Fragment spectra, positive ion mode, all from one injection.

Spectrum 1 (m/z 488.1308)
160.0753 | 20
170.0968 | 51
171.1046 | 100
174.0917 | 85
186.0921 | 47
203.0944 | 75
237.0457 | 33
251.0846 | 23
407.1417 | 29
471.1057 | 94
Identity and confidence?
Neutral losses: NH3 to 471.1057. Formula: undetermined. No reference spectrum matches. It comes off at 867 s.

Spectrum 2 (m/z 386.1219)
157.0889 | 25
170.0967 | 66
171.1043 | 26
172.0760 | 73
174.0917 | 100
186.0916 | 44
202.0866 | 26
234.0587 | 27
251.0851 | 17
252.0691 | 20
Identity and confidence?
Formula: undetermined. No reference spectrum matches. It comes off at 867 s.

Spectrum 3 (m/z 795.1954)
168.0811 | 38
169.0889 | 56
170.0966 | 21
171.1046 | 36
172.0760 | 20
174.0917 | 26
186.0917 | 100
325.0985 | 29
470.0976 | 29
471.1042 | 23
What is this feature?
Formula: undetermined. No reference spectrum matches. It comes off at 867 s.

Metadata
Source given for the study: environmental samples
Study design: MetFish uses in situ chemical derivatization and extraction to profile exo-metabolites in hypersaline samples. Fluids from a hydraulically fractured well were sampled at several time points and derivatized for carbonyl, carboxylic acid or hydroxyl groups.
This injection: method: amino acid targeted analysis; material: fracking fluid
Project: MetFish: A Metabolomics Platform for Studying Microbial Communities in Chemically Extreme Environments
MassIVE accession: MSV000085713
